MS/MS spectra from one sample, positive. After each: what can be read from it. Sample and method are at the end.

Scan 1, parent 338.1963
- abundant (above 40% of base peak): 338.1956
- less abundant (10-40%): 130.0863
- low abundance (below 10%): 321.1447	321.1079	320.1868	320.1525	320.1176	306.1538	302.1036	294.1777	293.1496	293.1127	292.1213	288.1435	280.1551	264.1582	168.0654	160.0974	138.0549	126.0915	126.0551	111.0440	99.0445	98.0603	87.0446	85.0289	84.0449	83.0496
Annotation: Precursor loses H2O to 320.1868. Best ion formula, uncertain: C18H28NO5+. The call may need more than this one scan. Elutes at 2.7 min.

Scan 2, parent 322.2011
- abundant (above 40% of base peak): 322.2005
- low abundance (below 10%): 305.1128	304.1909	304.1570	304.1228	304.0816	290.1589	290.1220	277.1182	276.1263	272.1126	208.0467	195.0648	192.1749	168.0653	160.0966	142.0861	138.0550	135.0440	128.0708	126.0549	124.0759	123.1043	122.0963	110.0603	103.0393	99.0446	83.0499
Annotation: Precursor loses H2O to 304.1909. Best ion formula, uncertain: C18H28NO4+. The call may need more than this one scan. Elutes at 2.7 min.

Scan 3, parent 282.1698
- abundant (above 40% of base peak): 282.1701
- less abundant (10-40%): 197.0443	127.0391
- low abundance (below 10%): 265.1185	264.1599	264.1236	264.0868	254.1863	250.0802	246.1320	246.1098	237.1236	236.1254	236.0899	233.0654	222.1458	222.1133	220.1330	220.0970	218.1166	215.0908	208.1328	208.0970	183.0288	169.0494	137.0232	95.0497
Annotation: Precursor loses H2O to 264.1599. Peaks explained: 169.0494 C8H9O4+, 127.0391 C6H7O3+. C15H24NO4+; most likely C15H23NO4 as [M+H]+. No structure assigned. Elutes at 2.8 min.

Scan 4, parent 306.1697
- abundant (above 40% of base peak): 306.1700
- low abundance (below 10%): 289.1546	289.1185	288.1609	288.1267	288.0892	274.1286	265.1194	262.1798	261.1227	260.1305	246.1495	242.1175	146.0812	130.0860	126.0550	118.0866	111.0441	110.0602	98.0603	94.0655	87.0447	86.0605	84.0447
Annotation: Precursor loses H2O to 288.1609, CO2 to 262.1798, C2H4O2 to 246.1495. Assigned ions: 288.1609 C17H22NO3+, 130.0860 C6H12NO2+, 118.0866 C5H12NO2+, 87.0447 C4H7O2+. Best ion formula, uncertain: C17H24NO4+. Elutes at 2.8 min.

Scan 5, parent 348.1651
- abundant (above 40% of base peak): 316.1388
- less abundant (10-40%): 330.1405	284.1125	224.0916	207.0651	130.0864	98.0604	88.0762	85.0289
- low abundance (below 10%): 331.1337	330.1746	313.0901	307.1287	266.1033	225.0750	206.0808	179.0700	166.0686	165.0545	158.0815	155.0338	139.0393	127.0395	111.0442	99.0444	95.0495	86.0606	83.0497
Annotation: Precursor loses CH4O to 316.1388. Assigned ions: 130.0864 C6H12NO2+, 98.0604 C5H8NO+. C15H26NO8+; most likely C15H25NO8 as [M+H]+. No structure assigned. Elutes at 2.9 min.

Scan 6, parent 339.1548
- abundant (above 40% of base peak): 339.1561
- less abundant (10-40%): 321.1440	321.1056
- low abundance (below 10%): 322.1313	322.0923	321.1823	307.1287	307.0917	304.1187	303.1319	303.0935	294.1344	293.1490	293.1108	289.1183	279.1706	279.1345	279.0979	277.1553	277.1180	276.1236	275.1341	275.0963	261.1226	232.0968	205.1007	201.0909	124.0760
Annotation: Precursor loses H2O to 321.1440, CH4O to 307.1287, CH3NO to 294.1344, CH2O2 to 293.1490. Peaks explained: 307.1287 C15H19N2O5+, 294.1344 C15H20NO5+, 279.1345 C14H19N2O4+, 277.1180 C14H17N2O4+, 276.1236 C15H18NO4+, 232.0968 C13H14NO3+. Composition C16H23N2O6+; not identified further. Elutes at 3.0 min.

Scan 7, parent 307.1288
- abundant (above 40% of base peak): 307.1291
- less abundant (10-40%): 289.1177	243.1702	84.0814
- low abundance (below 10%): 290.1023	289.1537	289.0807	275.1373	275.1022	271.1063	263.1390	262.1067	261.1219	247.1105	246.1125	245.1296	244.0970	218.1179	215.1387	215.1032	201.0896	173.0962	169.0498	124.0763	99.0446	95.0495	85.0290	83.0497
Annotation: Precursor loses NH3 to 290.1023, CH4O to 275.1022, CO2 to 263.1390. Peaks explained: 290.1023 C15H16NO5+, 263.1390 C14H19N2O3+, 245.1296 C14H17N2O2+, 169.0498 C8H9O4+, 85.0290 C4H5O2+, 84.0814 C5H10N+. Composition C15H19N2O5+; not identified further. Possibly formed in the source. Elutes at 3.0 min.

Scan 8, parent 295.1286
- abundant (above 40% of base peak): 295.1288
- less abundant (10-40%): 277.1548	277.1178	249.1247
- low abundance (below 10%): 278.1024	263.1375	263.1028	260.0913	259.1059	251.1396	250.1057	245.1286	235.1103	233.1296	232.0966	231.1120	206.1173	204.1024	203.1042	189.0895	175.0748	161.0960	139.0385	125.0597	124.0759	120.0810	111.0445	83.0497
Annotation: Precursor loses NH3 to 278.1024, H2O to 277.1178, CH4O to 263.1028, CH2O2 to 249.1247. Main product ions: 278.1024 C14H16NO5+, 263.1028 C13H15N2O4+, 249.1247 C13H17N2O3+. Composition C14H19N2O5+; not identified further. Elutes at 3.0 min.

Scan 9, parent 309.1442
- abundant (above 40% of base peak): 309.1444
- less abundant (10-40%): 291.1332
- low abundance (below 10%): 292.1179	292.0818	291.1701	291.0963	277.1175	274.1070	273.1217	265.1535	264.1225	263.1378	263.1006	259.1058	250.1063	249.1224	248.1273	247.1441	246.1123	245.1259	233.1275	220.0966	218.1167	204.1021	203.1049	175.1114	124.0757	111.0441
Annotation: Precursor loses NH3 to 292.1179, H2O to 291.1332, CH3NO to 264.1225. Best ion formula, uncertain: C15H21N2O5+. The call may need more than this one scan. Elutes at 3.0 min.

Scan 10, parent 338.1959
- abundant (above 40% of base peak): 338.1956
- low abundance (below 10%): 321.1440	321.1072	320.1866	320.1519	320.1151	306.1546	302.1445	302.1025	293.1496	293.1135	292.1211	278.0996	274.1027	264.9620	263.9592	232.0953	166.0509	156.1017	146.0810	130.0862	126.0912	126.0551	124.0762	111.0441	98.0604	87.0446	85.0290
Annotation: Precursor loses H2O to 320.1866. By mass alone: 130.0862 C6H12NO2+, 126.0912 C7H12NO+, 98.0604 C5H8NO+, 87.0446 C4H7O2+, 85.0290 C4H5O2+. No confident formula. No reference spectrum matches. Elutes at 3.0 min.

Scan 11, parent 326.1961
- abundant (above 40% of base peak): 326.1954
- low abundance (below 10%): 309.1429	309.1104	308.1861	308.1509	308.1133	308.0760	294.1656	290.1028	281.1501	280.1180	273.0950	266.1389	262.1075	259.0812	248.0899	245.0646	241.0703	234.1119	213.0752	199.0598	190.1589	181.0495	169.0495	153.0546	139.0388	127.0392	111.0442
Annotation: Precursor loses H2O to 308.1861. By mass alone: 153.0546 C8H9O3+, 139.0388 C7H7O3+, 127.0392 C6H7O3+, 111.0442 C6H7O2+. No confident formula. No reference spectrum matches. Elutes at 3.1 min.

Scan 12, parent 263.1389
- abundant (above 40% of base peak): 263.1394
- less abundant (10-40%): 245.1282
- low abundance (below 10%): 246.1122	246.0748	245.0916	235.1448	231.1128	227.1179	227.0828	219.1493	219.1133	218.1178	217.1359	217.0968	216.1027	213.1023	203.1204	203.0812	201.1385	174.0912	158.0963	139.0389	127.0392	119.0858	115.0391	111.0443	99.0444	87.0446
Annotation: Precursor loses H2O to 245.1282, CH4O to 231.1128, 2 H2O to 227.1179, C2H6O to 217.0968. Fragment formulas: 245.1282 C14H17N2O2+, 231.1128 C13H15N2O2+. Best ion formula, uncertain: C14H19N2O3+. Elutes at 3.1 min.

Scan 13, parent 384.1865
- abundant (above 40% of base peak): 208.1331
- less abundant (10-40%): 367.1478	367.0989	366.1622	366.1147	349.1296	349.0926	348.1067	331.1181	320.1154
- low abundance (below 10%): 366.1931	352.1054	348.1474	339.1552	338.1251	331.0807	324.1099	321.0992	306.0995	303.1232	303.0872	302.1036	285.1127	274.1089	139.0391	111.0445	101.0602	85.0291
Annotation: By mass alone: 139.0391 C7H7O3+, 111.0445 C6H7O2+, 85.0291 C4H5O2+. No confident formula. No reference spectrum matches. Elutes at 3.1 min.

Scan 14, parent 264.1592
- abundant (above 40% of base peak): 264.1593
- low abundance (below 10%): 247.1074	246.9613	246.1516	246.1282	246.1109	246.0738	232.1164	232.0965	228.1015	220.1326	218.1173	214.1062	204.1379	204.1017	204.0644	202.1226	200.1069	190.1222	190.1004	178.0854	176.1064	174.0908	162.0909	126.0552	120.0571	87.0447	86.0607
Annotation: Precursor loses C2H6O to 218.1173, C2H4O2 to 204.1379. Best ion formula, uncertain: C15H22NO3+. This scan alone may not settle the call. Elutes at 3.1 min.

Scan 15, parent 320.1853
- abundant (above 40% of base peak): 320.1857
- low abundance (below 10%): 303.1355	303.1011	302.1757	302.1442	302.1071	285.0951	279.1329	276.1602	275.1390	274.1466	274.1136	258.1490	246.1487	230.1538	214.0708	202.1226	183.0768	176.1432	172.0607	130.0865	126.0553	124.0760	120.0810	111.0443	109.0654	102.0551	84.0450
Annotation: Precursor loses H2O to 302.1757. Peaks explained: 258.1490 C16H20NO2+, 246.1487 C15H20NO2+, 230.1538 C15H20NO+, 120.0810 C8H10N+. Best ion formula, uncertain: C18H26NO4+. Elutes at 3.1 min.

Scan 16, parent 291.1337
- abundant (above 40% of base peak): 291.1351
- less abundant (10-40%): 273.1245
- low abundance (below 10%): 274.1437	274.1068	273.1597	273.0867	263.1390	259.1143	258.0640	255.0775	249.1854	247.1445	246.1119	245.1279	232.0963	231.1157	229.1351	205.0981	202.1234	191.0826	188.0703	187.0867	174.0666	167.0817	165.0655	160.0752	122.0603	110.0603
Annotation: Precursor loses H2O to 273.1245, CO2 to 247.1445, CH3NO to 246.1119, CH2O2 to 245.1279. Assigned ions: 273.1245 C15H17N2O3+, 247.1445 C14H19N2O2+, 188.0703 C11H10NO2+, 187.0867 C11H11N2O+, 165.0655 C8H9N2O2+, 122.0603 C7H8NO+. Composition C15H19N2O4+; not identified further. Elutes at 3.1 min.

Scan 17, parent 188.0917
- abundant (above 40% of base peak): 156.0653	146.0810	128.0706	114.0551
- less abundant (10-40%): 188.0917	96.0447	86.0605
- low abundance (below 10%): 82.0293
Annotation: Precursor loses CH4O to 156.0653, C2H2O to 146.0810, C2H4O2 to 128.0706. C8H14NO4+; most likely C8H13NO4 as [M+H]+. No structure assigned. Elutes at 3.2 min.
Possible structures for C8H13NO4 [M+H]+ (probability): 0.09 methyl (2S,4R)-1-acetyl-4-hydroxypyrrolidine-2-carboxylate, COC(=O)C1CC(O)CN1C(C)=O | 0.06 methyl (Z)-2-acetamido-4-methoxybut-2-enoate, COCC=C(NC(C)=O)C(=O)OC | 0.85 not listed

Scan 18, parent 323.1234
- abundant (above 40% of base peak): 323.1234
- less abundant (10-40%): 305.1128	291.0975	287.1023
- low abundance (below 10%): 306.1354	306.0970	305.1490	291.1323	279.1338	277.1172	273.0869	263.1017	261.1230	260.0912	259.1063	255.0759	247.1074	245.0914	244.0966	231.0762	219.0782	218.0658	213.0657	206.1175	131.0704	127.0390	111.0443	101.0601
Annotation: Precursor loses H2O to 305.1128, CH4O to 291.0975, 2 H2O to 287.1023. Main product ions: 291.0975 C14H15N2O5+, 287.1023 C15H15N2O4+, 273.0869 C14H13N2O4+, 261.1230 C14H17N2O3+, 231.0762 C12H11N2O3+, 213.0657 C12H9N2O2+. C15H19N2O6+; most likely C15H18N2O6 as [M+H]+. No structure assigned. Elutes at 3.2 min.

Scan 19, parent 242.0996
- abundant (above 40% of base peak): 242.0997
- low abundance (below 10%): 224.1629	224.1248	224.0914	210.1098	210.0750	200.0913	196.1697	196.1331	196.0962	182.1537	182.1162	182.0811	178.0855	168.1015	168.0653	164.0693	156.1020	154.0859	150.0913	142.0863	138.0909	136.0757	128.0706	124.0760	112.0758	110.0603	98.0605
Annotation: Precursor loses CH4O to 210.0750. By mass alone: 156.1020 C8H14NO2+, 142.0863 C7H12NO2+, 128.0706 C6H10NO2+, 112.0758 C6H10NO+, 98.0605 C5H8NO+. No confident formula. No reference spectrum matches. Elutes at 3.2 min.

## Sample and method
Species named by the depositors: Microbiota
MS platform: Q Exactive
Method: Q Exactive
Material: coral reef dissolved organic matter
Project: 190325 TX CU18 MCSMAC MeOH H20 FA
